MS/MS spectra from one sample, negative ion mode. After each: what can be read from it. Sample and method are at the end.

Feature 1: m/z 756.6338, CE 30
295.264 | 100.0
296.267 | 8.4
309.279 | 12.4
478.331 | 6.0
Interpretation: Ion formula probably C44H86NO8-. This ion alone may not settle the call. The spectrum may be mixed. RT 17.9 min.
Peak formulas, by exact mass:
- 309.279 = C20H37O2-
- 295.264 = C19H35O2-

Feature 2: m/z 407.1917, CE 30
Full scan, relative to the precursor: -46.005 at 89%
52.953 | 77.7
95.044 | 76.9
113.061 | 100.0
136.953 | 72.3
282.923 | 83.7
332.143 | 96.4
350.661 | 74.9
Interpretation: Ion formula probably C18H31O10-. This scan alone may not settle the call. Much of the strong signal is not assigned to this ion. RT 17.9 min.

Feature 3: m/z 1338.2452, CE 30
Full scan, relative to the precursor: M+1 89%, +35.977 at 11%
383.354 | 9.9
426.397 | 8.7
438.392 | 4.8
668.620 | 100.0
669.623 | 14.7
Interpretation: Ion formula probably C82H165N2O10-. Much of the strong signal is not assigned to this ion. RT 17.9 min.

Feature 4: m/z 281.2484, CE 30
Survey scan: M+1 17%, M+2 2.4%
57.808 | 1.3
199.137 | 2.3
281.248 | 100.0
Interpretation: Ion formula probably C18H33O2-. This scan alone may not settle the call. RT 17.9 min.

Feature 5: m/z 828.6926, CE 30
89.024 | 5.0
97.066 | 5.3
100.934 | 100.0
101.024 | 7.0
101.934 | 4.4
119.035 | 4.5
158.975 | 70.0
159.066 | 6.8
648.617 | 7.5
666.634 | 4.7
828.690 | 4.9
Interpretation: Ion formula probably C48H94NO9-. Much of the strong signal is not assigned to this ion. The spectrum may be mixed. RT 17.9 min.

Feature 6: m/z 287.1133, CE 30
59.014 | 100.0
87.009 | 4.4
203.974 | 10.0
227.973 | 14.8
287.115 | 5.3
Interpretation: Ion formula probably C13H19O7-. The spectrum may be mixed. RT 17.9 min.
Peak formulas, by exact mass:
- 287.115 = C13H19O7- (precursor)
- 87.009 = C3H3O3-
- 59.014 = C2H3O2-

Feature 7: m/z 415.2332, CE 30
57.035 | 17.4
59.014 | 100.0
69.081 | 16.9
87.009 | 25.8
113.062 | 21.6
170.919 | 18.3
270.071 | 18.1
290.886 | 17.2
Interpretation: Ion formula probably C21H35O8-. The spectrum may be mixed. RT 17.9 min.
Peak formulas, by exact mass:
- 113.062 = C6H9O2-
- 87.009 = C3H3O3-
- 59.014 = C2H3O2-
- 57.035 = C3H5O-

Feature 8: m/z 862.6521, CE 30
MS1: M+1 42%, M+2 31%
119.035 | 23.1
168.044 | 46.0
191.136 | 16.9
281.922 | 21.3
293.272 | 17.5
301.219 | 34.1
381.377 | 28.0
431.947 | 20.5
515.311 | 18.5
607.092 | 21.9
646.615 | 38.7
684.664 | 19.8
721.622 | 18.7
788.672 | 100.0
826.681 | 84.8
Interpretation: Ion formula C47H93NO10P-; adduct and structure open. This scan alone may not settle the call. RT 17.9 min.

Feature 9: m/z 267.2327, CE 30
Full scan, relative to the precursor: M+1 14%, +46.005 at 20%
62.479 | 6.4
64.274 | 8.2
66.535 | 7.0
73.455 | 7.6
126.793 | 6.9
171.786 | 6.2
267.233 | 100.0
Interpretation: Ion formula probably C17H31O2-. This scan alone may not settle the call. RT 17.9 min.

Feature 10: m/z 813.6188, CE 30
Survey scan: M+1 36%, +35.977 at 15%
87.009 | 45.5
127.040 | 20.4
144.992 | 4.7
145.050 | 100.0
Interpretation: Ion formula probably C46H87NO8P-. RT 17.9 min.

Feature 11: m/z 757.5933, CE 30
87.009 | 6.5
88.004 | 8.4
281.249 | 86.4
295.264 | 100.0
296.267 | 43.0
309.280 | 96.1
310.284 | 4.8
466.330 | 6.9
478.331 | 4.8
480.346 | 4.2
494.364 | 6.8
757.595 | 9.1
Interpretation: Lipid PE O-38:2 (C43H84NO7P, [M-H]-); chains and positions are not fixed. The selected precursor is its M+1 isotope peak. RT 17.9 min.

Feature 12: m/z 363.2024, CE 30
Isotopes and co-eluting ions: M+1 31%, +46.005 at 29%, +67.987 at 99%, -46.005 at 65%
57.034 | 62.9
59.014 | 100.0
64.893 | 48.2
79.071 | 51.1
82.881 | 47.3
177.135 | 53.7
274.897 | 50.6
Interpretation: Ion formula probably C17H31O8-. This scan alone may not settle the call. Much of the strong signal is not assigned to this ion. RT 17.9 min.

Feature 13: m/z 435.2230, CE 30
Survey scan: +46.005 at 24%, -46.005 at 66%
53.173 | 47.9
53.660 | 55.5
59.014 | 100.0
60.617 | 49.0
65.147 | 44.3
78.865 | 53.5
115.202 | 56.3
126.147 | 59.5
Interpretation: Ion formula probably C20H35O10-. This scan alone may not settle the call. Much of the strong signal is not assigned to this ion. RT 17.9 min.

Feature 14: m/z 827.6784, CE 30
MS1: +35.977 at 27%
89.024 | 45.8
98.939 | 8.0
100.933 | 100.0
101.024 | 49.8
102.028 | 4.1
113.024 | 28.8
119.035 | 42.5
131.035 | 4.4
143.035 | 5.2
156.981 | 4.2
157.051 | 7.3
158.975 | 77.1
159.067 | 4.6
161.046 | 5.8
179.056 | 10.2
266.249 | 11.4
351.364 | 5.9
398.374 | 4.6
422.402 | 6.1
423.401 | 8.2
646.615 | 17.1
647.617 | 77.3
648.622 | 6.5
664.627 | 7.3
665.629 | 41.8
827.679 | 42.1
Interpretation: Ion formula probably C48H92NO9-. The selected precursor is its M+1 isotope peak. RT 17.9 min.

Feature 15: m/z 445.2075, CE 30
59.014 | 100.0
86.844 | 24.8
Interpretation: Ion formula probably C21H33O10-. This scan alone may not settle the call. The spectrum may be mixed. RT 17.9 min.
Peak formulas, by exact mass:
- 59.014 = C2H3O2-

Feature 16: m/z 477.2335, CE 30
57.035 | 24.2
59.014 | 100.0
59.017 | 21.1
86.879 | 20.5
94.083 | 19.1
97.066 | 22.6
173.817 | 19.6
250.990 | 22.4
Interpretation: Ion formula C22H37O11-; adduct and structure open. This scan alone may not settle the call. The spectrum may be mixed. RT 17.9 min.
Peak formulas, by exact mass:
- 97.066 = C6H9O-
- 59.014 = C2H3O2-
- 57.035 = C3H5O-

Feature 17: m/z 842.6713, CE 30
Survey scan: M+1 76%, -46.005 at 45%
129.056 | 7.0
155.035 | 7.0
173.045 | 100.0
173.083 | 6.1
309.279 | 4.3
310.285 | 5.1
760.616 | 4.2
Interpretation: Unknown. RT 17.9 min.

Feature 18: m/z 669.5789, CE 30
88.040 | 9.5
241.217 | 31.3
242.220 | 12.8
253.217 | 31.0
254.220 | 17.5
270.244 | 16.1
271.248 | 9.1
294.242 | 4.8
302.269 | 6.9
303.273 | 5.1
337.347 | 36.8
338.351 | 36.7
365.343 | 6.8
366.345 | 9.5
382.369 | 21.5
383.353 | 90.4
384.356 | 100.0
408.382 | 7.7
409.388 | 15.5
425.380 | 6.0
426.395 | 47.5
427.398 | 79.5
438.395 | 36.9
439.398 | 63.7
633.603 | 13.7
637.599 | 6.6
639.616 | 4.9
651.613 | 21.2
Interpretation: Not annotated. The spectrum may be mixed. RT 17.9 min.

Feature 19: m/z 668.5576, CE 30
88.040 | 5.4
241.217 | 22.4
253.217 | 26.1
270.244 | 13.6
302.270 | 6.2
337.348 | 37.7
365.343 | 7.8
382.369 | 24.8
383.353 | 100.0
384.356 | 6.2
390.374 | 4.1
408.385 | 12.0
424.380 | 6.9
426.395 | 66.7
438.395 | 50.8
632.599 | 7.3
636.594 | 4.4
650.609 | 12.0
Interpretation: Candidate ion formulas, none certain: C38H74N3O6- (score 0.42, explains 87%). The spectrum may be mixed. RT 17.9 min.

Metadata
Sample origin: Caenorhabditis elegans
Instrument: Thermo Orbitrap ID-X Tribrid
Method: negative mode lipidomics, C18
Material: whole worms (day 1 adults)
Genotype: wild type
Time: day 1 adult
Medium: NGM plates with OP50, 51 mM NaCl
This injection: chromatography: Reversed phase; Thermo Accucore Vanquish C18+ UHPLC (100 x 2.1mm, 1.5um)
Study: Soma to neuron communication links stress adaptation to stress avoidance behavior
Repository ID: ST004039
